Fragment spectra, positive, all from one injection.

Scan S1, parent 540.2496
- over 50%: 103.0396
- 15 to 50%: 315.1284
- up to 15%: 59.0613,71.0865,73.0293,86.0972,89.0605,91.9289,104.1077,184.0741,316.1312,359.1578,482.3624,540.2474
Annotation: Tentative composition C25H44Cl2NO7+. Confidence 0.64. Elutes at 4.5 min.
Fragment ions: m/z 71.0865 C5H11+ | m/z 73.0293 C3H5O2+ | m/z 103.0396 C4H7O3+ | m/z 315.1284 C17H25Cl2O+ | m/z 359.1578 C19H29Cl2O2+ (loss of C6H15NO5) | m/z 540.2474 C25H44Cl2NO7+ (precursor)

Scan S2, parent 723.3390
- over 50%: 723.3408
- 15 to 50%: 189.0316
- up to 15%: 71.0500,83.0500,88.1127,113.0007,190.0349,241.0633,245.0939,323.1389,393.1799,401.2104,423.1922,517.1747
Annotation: Tentative composition C35H58NaO10P2+. This ion alone may not settle the call. Confidence 0.74. Elutes at 4.7 min.
Fragment ions: m/z 71.0500 C4H7O+ | m/z 83.0500 C5H7O+ | m/z 723.3408 C35H58NaO10P2+ (precursor)

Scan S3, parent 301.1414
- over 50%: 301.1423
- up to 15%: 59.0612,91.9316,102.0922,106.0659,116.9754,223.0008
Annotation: Low-mass fragments fit 106.0659 C7H8N+, 59.0612 C2H7N2+. Formula: undetermined. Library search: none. Elutes at 4.5 min.

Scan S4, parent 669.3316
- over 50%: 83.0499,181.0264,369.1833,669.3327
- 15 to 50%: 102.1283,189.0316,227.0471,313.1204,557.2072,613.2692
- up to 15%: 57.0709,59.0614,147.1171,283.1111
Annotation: Ion C34H55O9P2+, likely [M+H]+ of C34H54O9P2; structure open. Confidence 0.83. Elutes at 4.5 min.
Fragment ions: m/z 57.0709 C4H9+ | m/z 83.0499 C5H7O+ | m/z 147.1171 C11H15+ | m/z 181.0264 C5H10O5P+ | m/z 189.0316 C7H10O4P+ | m/z 227.0471 C10H12O4P+ | m/z 313.1204 C15H22O5P+ | m/z 369.1833 C19H30O5P+ | m/z 557.2072 C26H39O9P2+ (loss of C8H16) | m/z 613.2692 C30H47O9P2+ (loss of C4H8) | m/z 669.3327 C34H55O9P2+ (precursor)
Structure candidates for C34H54O9P2 [M+H]+, most likely first: COP(=O)(OCC1(CO)COP(=O)(Oc2ccc(C(C)(C)C)cc2C(C)(C)C)OC1)Oc1ccc(C(C)(C)C)cc1C(C)(C)C (in silico) 0.19 | other 0.81

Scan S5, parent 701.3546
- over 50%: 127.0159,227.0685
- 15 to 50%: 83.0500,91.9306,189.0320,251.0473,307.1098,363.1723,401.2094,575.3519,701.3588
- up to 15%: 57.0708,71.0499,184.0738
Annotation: Ion C35H59O10P2+, likely [M+H]+ of C35H58O10P2; structure open. Confidence 0.81. Elutes at 4.9 min.
Fragment ions: m/z 57.0708 C4H9+ | m/z 71.0499 C4H7O+ | m/z 83.0500 C5H7O+ | m/z 127.0159 C2H8O4P+ | m/z 189.0320 C7H10O4P+ | m/z 227.0685 C7H16O6P+ | m/z 401.2094 C20H34O6P+ | m/z 701.3588 C35H59O10P2+ (precursor)
Structure candidates for C35H58O10P2 [M+H]+, most likely first: COP(=O)(OC)OCC(CO)(CO)COP(=O)(Oc1ccc(C(C)(C)C)cc1C(C)(C)C)Oc1ccc(C(C)(C)C)cc1C(C)(C)C (in silico) 0.20 | other 0.80

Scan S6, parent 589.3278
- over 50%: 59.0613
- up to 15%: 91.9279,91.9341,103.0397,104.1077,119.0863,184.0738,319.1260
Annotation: Low-mass fragments fit 104.1077 C5H14NO+, 103.0397 C4H7O3+, 59.0613 C2H7N2+. Formula: undetermined. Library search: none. Elutes at 4.4 min.

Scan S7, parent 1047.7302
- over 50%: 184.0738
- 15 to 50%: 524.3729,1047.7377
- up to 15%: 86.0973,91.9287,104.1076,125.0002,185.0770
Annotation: Tentative composition C52H109N2O14P2+. Class: Glycerophospholipids. Confidence 0.80. Elutes at 4.7 min.
Fragment ions: m/z 86.0973 C5H12N+ | m/z 1047.7377 C52H109N2O14P2+ (precursor)

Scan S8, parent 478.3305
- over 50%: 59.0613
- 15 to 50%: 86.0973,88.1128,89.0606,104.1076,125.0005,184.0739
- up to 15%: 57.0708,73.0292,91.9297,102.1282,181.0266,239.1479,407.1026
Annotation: Tentative composition C24H49NO6P+. Class: Glycerophospholipids. Confidence 0.69. Elutes at 4.5 min.
Fragment ions: m/z 57.0708 C4H9+ | m/z 73.0292 C3H5O2+ | m/z 86.0973 C5H12N+ | m/z 88.1128 C5H14N+ | m/z 104.1076 C5H14NO+ | m/z 125.0005 C2H6O4P+ | m/z 181.0266 C5H10O5P+

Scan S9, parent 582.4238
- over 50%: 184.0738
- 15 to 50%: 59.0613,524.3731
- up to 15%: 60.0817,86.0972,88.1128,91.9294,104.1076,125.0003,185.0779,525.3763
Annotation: Low-mass fragments fit 88.1128 C5H14N+, 86.0972 C5H12N+, 59.0613 C2H7N2+. Formula: undetermined. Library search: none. Elutes at 4.6 min.

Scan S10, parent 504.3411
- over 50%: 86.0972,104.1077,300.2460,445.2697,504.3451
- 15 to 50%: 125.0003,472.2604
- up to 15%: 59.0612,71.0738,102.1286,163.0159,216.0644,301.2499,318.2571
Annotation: Tentatively the lipid LPC O-16:0 (C24H52NO6P, [M+Na]+). Confidence 0.67. Elutes at 4.4 min.
Fragment ions: m/z 86.0972 C5H12N+ | m/z 102.1286 C6H16N+ | m/z 104.1077 C5H14NO+ | m/z 445.2697 C21H43NaO6P+ (loss of C3H9N) | m/z 504.3451 C24H52NNaO6P+ (precursor)

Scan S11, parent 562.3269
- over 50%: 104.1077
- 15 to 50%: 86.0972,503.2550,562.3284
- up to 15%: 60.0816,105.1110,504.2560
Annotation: Tentatively the lipid LPC 18:0 (C26H54NO7P, [M+K]+). Confidence 0.56. Elutes at 4.9 min.
Fragment ions: m/z 86.0972 C5H12N+ | m/z 104.1077 C5H14NO+ | m/z 503.2550 C23H45KO7P+ (loss of C3H9N) | m/z 562.3284 C26H54KNO7P+ (precursor)

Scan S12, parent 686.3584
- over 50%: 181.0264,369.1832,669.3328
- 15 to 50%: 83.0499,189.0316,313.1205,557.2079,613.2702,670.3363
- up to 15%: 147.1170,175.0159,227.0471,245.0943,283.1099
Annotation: Ion C34H58NO9P2+, likely [M+NH4]+ of C34H54O9P2; structure open. Confidence 0.79. Elutes at 4.3 min.
Fragment ions: m/z 83.0499 C5H7O+ | m/z 147.1170 C11H15+ | m/z 175.0159 C6H8O4P+ | m/z 181.0264 C5H10O5P+ | m/z 189.0316 C7H10O4P+ | m/z 227.0471 C10H12O4P+ | m/z 245.0943 C11H18O4P+ | m/z 283.1099 C14H20O4P+ | m/z 313.1205 C15H22O5P+ | m/z 369.1832 C19H30O5P+ | m/z 557.2079 C26H39O9P2+ (loss of C8H19N) | m/z 613.2702 C30H47O9P2+ (loss of C4H11N) | m/z 669.3328 C34H55O9P2+ (loss of NH3)

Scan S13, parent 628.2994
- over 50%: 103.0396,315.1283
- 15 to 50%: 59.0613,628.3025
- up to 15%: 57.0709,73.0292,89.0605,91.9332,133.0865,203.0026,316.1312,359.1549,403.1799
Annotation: Low-mass fragments fit 103.0396 C4H7O3+, 73.0292 C3H5O2+, 59.0613 C2H7N2+. Formula: undetermined. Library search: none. Elutes at 4.4 min.

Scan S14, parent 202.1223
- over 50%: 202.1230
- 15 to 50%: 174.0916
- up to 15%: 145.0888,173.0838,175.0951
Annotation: Tentatively 6-ethoxy-2,4-dimethylquinoline, CCOc1ccc2nc(C)cc(C)c2c1 (C13H15NO, [M+H]+). Class: Quinolines and derivatives. Confidence 0.67. Elutes at 4.4 min.
Fragment ions: m/z 174.0916 C11H12NO+ (loss of C2H4) | m/z 202.1230 C13H16NO+ (precursor)
Structure candidates for C13H15NO [M+H]+, most likely first: 6-ethoxy-2,4-dimethylquinoline, CCOc1ccc2nc(C)cc(C)c2c1 0.67 | other 0.33

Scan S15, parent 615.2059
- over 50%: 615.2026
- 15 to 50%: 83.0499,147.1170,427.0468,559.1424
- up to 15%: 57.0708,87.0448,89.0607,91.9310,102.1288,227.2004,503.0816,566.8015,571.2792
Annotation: Precursor loses C4H8 to 559.1424. Low-mass fragments fit 102.1288 C6H16N+, 89.0607 C4H9O2+, 87.0448 C4H7O2+, 57.0708 C4H9+. Often a marker: 89.0607 (polyethylene glycol unit); isomers are possible. Formula: undetermined. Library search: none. Elutes at 4.4 min.

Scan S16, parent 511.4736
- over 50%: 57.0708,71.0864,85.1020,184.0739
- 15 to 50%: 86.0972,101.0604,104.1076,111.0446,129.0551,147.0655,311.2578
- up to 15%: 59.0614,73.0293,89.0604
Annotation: Low-mass fragments fit 104.1076 C5H14NO+, 89.0604 C4H9O2+, 86.0972 C5H12N+, 85.1020 C6H13+, 73.0293 C3H5O2+, 71.0864 C5H11+, 59.0614 C2H7N2+, 57.0708 C4H9+. Often a marker: 104.1076 (choline); isomers are possible. Formula: undetermined. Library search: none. Elutes at 4.8 min.

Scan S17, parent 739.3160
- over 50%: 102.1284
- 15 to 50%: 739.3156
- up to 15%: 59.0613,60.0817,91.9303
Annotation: Tentative composition C35H58KO10P2+. This ion alone may not settle the call. Much of the strong signal is not assigned to this ion. Elutes at 4.8 min.

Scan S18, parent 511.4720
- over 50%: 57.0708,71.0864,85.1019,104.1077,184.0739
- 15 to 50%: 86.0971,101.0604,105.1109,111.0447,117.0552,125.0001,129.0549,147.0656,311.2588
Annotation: Low-mass fragments fit 117.0552 C5H9O3+, 104.1077 C5H14NO+, 86.0971 C5H12N+, 85.1019 C6H13+, 71.0864 C5H11+, 57.0708 C4H9+. Often a marker: 104.1077 (choline); isomers are possible. Formula: undetermined. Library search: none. Elutes at 4.7 min.

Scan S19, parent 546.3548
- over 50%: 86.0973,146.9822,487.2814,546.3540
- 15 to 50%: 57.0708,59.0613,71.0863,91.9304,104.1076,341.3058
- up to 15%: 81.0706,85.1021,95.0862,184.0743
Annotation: Ion C26H54NNaO7P+, likely [M+Na]+ of C26H54NO7P; structure open. Class: Glycerophospholipids. Confidence 0.97. Elutes at 4.8 min.
Fragment ions: m/z 57.0708 C4H9+ | m/z 71.0863 C5H11+ | m/z 81.0706 C6H9+ | m/z 85.1021 C6H13+ | m/z 86.0973 C5H12N+ | m/z 95.0862 C7H11+ | m/z 104.1076 C5H14NO+ | m/z 146.9822 C2H5NaO4P+ | m/z 341.3058 C21H41O3+ | m/z 487.2814 C23H45NaO7P+ (loss of C3H9N) | m/z 546.3540 C26H54NNaO7P+ (precursor)

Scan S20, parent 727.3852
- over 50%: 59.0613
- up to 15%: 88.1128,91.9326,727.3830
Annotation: Low-mass fragments fit 88.1128 C5H14N+, 59.0613 C2H7N2+. Formula: undetermined. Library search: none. Elutes at 4.6 min.

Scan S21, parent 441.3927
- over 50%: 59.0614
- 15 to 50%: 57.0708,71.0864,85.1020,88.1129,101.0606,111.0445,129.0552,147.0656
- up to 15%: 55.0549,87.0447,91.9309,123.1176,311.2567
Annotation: Ion C27H53O4+, likely [M+H]+ of C27H52O4; structure open. Class: Fatty Acyls. Confidence 0.89. Elutes at 4.7 min.
Fragment ions: m/z 55.0549 C4H7+ | m/z 57.0708 C4H9+ | m/z 71.0864 C5H11+ | m/z 85.1020 C6H13+ | m/z 87.0447 C4H7O2+ | m/z 101.0606 C5H9O2+ | m/z 111.0445 C6H7O2+ | m/z 123.1176 C9H15+ | m/z 129.0552 C6H9O3+ | m/z 147.0656 C6H11O4+
Structure candidates for C27H52O4 [M+H]+, most likely first: CCCCCCCCCCCCCOC(=O)CCCCC(=O)OCCCCCCCC (in silico) 0.14 | other 0.86

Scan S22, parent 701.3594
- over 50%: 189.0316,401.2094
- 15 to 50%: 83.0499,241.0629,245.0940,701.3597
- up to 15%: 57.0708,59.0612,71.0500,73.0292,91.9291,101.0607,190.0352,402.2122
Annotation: Tentative composition C35H59O10P2+. Confidence 0.58. Elutes at 4.6 min.
Fragment ions: m/z 57.0708 C4H9+ | m/z 71.0500 C4H7O+ | m/z 83.0499 C5H7O+ | m/z 101.0607 C5H9O2+ | m/z 189.0316 C7H10O4P+ | m/z 241.0629 C11H14O4P+ | m/z 245.0940 C11H18O4P+ | m/z 401.2094 C20H34O6P+ | m/z 701.3597 C35H59O10P2+ (precursor)
Structure candidates for C35H58O10P2 [M+H]+, most likely first: COP(=O)(OCC(CO)(CO)COP(=O)(OC)Oc1ccc(C(C)(C)C)cc1C(C)(C)C)Oc1ccc(C(C)(C)C)cc1C(C)(C)C (in silico) 0.14 | other 0.86

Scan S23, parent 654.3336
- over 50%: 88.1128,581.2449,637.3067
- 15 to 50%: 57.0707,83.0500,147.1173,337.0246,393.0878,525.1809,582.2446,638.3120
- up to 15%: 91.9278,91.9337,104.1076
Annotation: Tentative composition C33H54NO8P2+. Confidence 0.60. Elutes at 4.4 min.
Fragment ions: m/z 57.0707 C4H9+ | m/z 83.0500 C5H7O+ | m/z 147.1173 C11H15+ | m/z 393.0878 C15H23O8P2+ | m/z 525.1809 C25H35O8P2+ (loss of C8H19N) | m/z 581.2449 C29H43O8P2+ (loss of C4H11N) | m/z 582.2446 C28H42NO8P2+ (loss of C5H12) | m/z 637.3067 C33H51O8P2+ (loss of NH3)

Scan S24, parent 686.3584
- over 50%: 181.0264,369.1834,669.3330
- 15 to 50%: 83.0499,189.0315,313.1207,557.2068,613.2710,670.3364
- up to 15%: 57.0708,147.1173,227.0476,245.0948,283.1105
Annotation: Ion C34H58NO9P2+, likely [M+NH4]+ of C34H54O9P2; structure open. Confidence 0.79. Elutes at 4.5 min.
Fragment ions: m/z 57.0708 C4H9+ | m/z 83.0499 C5H7O+ | m/z 147.1173 C11H15+ | m/z 181.0264 C5H10O5P+ | m/z 189.0315 C7H10O4P+ | m/z 227.0476 C10H12O4P+ | m/z 245.0948 C11H18O4P+ | m/z 283.1105 C14H20O4P+ | m/z 313.1207 C15H22O5P+ | m/z 369.1834 C19H30O5P+ | m/z 557.2068 C26H39O9P2+ (loss of C8H19N) | m/z 613.2710 C30H47O9P2+ (loss of C4H11N) | m/z 669.3330 C34H55O9P2+ (loss of NH3)

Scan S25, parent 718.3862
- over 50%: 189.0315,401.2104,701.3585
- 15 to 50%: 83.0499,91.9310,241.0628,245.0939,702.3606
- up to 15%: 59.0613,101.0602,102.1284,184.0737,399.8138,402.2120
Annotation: Ion C35H62NO10P2+, likely [M+NH4]+ of C35H58O10P2; structure open. Confidence 0.74. Elutes at 4.8 min.
Fragment ions: m/z 83.0499 C5H7O+ | m/z 101.0602 C5H9O2+ | m/z 189.0315 C7H10O4P+ | m/z 241.0628 C11H14O4P+ | m/z 245.0939 C11H18O4P+ | m/z 401.2104 C20H34O6P+ | m/z 701.3585 C35H59O10P2+ (loss of NH3)
Structure candidates for C35H58O10P2 [M+NH4]+, most likely first: COP(=O)(OCC(CO)(CO)COP(=O)(OC)Oc1ccc(C(C)(C)C)cc1C(C)(C)C)Oc1ccc(C(C)(C)C)cc1C(C)(C)C (in silico) 0.13 | other 0.87

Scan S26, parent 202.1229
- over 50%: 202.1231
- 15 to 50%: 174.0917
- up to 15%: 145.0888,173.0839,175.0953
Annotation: Tentatively 6-ethoxy-2,4-dimethylquinoline, CCOc1ccc2nc(C)cc(C)c2c1 (C13H15NO, [M+H]+). Confidence 0.66. Elutes at 4.5 min.
Fragment ions: m/z 174.0917 C11H12NO+ (loss of C2H4) | m/z 202.1231 C13H16NO+ (precursor)
Structure candidates for C13H15NO [M+H]+, most likely first: 6-ethoxy-2,4-dimethylquinoline, CCOc1ccc2nc(C)cc(C)c2c1 0.66 | other 0.34

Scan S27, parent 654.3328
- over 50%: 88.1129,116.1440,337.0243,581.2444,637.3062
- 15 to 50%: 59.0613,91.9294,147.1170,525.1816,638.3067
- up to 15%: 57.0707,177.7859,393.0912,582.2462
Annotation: Tentative composition C33H54NO8P2+. Confidence 0.60. Elutes at 4.6 min.
Fragment ions: m/z 57.0707 C4H9+ | m/z 147.1170 C11H15+ | m/z 525.1816 C25H35O8P2+ (loss of C8H19N) | m/z 581.2444 C29H43O8P2+ (loss of C4H11N) | m/z 637.3062 C33H51O8P2+ (loss of NH3)

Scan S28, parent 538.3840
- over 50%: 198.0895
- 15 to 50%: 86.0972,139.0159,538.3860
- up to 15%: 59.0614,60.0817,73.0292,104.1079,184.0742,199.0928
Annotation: Ion C27H57NO7P+, likely [M+H]+ of C27H56NO7P; structure open. Confidence 0.86. Elutes at 4.9 min.
Fragment ions: m/z 60.0817 C3H10N+ | m/z 86.0972 C5H12N+ | m/z 104.1079 C5H14NO+ | m/z 139.0159 C3H8O4P+ | m/z 198.0895 C6H17NO4P+ | m/z 538.3860 C27H57NO7P+ (precursor)
Structure candidates, most likely first: CCCCCCCCCCCCCCCCOCC(COP(=O)(OC)OCC[N+](C)(C)C)OC(C)=O as [M]+ 0.12 | CCCCCCCCCCCCCCCCCC(=O)OCC(O)COP(=O)([O-])OCCC[N+](C)(C)C as [M+H]+ 0.05 | CCCCCCCCCCCCCCCCCC(=O)OCC(COP(=O)(O)OCC[N+](C)(C)C)OC as [M+H]+ 0.03 | other 0.80

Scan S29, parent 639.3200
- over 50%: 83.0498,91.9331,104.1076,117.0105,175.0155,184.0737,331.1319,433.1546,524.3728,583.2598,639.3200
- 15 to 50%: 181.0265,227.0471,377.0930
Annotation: Precursor loses C4H8 to 583.2598. Low-mass fragments fit 104.1076 C5H14NO+. Often a marker: 104.1076 (choline); isomers are possible. Formula: undetermined. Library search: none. Elutes at 4.9 min.

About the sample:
Species: Homo sapiens
Instrument: Q-Exactive
Preparation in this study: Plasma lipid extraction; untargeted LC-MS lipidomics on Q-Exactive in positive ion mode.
Sample metadata: clinical group: normal control; material: plasma; method: positive mode LC-MS, Q-Exactive
Dataset: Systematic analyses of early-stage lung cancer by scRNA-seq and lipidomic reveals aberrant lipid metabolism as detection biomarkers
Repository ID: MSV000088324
